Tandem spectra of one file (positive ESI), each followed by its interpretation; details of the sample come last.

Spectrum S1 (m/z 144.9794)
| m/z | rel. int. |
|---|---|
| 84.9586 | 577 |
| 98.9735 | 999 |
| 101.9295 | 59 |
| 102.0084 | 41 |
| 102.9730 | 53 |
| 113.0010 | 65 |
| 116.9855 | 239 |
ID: Reads as inorganic or metal-containing ion. tR 2.1 min.

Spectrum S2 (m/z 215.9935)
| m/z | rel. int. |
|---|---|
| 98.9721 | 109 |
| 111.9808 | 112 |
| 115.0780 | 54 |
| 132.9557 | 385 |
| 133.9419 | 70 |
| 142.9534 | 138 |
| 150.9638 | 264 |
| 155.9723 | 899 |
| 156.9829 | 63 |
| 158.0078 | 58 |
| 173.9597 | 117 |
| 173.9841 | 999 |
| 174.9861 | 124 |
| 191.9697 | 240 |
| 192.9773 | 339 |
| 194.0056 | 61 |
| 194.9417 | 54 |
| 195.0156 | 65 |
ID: Reads as inorganic or metal-containing ion. tR 2.1 min.

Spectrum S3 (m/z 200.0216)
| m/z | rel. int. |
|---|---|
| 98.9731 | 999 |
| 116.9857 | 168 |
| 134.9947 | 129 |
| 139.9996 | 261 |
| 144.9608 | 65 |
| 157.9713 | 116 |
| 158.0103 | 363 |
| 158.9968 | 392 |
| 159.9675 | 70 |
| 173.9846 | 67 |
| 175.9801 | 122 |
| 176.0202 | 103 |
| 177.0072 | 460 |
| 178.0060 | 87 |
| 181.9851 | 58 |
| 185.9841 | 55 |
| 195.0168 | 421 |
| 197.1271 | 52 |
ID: Probably not a sample metabolite as such: calcium adduct ion, CaC6H10NO4+. tR 1.8 min.

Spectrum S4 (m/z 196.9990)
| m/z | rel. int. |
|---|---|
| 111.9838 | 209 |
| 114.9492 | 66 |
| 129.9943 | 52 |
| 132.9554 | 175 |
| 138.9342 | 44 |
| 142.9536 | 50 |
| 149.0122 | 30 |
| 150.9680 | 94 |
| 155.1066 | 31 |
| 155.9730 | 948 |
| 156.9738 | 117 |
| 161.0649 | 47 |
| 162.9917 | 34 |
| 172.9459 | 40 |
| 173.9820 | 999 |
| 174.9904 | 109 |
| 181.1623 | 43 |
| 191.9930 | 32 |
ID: Reads as inorganic or metal-containing ion. tR 2.2 min.

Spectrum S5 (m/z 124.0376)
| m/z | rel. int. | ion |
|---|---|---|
| 80.0497 | 111 | C5H6N+ (CO2 lost) |
| 121.0084 | 61 |  |
| 124.0386 | 999 | precursor |
ID: C6H6NO2+; most likely C6H5NO2 as [M+H]+. No structure assigned. tR 2.2 min.
Ranked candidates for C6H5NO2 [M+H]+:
- nicotinic acid, O=C(O)c1cccnc1 (21%)
- Isonicotinic acid, O=C(O)c1ccncc1 (3%)
- none of these (76%)

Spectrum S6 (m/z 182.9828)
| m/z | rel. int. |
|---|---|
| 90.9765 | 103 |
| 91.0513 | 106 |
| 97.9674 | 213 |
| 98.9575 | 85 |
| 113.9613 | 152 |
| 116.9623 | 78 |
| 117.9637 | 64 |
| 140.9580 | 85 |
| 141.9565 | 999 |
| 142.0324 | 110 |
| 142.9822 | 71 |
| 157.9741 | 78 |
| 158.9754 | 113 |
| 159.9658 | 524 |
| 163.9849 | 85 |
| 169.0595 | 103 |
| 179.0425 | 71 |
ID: Reads as inorganic or metal-containing ion. This scan alone may not settle the call. tR 2.4 min.

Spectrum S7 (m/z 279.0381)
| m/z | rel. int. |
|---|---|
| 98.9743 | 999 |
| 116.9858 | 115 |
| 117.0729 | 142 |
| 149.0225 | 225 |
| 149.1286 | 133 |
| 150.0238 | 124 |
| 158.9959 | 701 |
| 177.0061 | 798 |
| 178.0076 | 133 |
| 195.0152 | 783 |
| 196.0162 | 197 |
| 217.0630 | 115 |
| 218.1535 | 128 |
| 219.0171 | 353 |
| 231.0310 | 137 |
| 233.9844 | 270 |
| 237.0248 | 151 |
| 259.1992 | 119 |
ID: Mass differences fit C2H2O to 237.0248, C2H4O2 to 219.0171, C6H10O5 to 116.9858, C6H12O6 to 98.9743. tR 1.8 min.

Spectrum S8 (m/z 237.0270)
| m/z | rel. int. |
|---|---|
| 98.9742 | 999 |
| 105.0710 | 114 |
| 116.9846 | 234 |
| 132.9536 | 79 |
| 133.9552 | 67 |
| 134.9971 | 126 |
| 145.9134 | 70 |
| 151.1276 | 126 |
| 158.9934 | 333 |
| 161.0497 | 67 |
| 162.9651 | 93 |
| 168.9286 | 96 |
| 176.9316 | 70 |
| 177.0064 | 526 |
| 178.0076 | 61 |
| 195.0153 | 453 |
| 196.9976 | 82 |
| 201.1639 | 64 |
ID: Mass differences fit C2H2O to 195.0153, C2H4O2 to 177.0064. tR 2.1 min.

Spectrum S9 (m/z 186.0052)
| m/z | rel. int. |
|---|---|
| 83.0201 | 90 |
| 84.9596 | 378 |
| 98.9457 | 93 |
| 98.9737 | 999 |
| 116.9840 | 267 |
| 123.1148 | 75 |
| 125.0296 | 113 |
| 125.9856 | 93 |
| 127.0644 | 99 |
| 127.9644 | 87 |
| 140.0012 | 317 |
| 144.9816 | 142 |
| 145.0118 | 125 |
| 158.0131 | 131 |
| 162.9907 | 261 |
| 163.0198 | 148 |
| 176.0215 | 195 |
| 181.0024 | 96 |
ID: Probably not a sample metabolite as such: calcium adduct ion, CaC6H7N2ONa+. tR 1.8 min.

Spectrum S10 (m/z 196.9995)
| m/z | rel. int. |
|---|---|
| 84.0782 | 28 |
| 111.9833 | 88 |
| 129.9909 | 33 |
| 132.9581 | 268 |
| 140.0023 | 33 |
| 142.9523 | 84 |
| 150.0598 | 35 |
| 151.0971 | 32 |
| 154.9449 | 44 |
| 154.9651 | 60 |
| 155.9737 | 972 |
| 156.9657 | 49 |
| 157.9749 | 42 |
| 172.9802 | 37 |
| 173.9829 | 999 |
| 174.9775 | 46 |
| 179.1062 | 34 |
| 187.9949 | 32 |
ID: Reads as inorganic or metal-containing ion. tR 1.6 min.

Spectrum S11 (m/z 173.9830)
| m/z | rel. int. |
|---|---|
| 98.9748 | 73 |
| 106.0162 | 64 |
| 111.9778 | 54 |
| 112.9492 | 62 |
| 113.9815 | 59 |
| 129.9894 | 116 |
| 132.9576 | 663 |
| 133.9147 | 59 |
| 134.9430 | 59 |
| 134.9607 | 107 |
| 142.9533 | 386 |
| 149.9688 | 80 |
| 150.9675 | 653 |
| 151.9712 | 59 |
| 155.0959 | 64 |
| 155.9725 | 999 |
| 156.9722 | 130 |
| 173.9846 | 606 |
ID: Reads as inorganic or metal-containing ion. This scan alone may not settle the call. tR 2.0 min.

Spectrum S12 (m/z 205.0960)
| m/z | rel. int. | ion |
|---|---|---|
| 98.9741 | 232 |  |
| 116.9809 | 46 |  |
| 119.0667 | 66 |  |
| 132.0801 | 91 | C9H10N+ (C2H3NO2 lost) |
| 140.0032 | 97 |  |
| 142.0641 | 51 | C10H8N+ (CH5NO2 lost) |
| 144.0762 | 67 |  |
| 145.0045 | 76 |  |
| 146.0582 | 285 | C9H8NO+ (C2H5NO lost) |
| 158.9742 | 65 |  |
| 158.9928 | 134 |  |
| 163.0189 | 93 |  |
| 177.0049 | 172 |  |
| 180.9980 | 37 |  |
| 188.0682 | 999 | C11H10NO2+ (NH3 lost) |
| 189.0757 | 47 |  |
| 195.0159 | 163 |  |
| 205.0985 | 273 |  |
ID: [M+H]+ of C11H12N2O2; best candidate, uncertain: Tryptophan, NC(Cc1c[nH]c2ccccc12)C(=O)O. Class: Indoles and derivatives. tR 2.3 min.
Ranked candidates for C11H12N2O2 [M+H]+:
- Tryptophan, NC(Cc1c[nH]c2ccccc12)C(=O)O (61%)
- none of these (39%)

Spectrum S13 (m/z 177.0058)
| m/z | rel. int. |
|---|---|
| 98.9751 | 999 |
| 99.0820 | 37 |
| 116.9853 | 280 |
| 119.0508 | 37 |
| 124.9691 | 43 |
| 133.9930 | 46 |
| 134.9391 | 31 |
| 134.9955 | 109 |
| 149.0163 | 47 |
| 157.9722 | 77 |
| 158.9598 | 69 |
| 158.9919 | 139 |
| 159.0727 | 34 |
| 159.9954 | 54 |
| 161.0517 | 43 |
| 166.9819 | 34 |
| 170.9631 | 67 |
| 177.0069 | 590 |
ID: Reads as inorganic or metal-containing ion. tR 2.1 min.

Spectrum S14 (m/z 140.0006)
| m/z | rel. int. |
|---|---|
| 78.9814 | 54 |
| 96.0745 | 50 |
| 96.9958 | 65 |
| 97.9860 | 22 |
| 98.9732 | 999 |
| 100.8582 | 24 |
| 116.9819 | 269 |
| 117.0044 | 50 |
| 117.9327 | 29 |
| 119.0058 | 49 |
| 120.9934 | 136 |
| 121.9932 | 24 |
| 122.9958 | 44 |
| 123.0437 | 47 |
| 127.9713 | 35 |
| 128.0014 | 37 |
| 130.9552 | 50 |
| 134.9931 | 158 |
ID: Reads as inorganic or metal-containing ion. tR 1.9 min.

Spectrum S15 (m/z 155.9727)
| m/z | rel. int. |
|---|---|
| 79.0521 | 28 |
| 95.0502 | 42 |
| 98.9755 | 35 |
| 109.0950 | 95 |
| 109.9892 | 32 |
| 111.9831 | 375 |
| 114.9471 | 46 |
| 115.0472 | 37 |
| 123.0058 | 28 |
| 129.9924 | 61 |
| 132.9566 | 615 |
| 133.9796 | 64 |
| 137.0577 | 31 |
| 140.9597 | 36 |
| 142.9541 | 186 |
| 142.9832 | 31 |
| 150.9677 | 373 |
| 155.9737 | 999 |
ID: Reads as inorganic or metal-containing ion. tR 2.0 min.

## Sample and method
Organism or sample type: Mus musculus
Mass spectrometer: Bruker impact HD (Q-TOF)
This injection: time: embryonic day 15.5
Dataset: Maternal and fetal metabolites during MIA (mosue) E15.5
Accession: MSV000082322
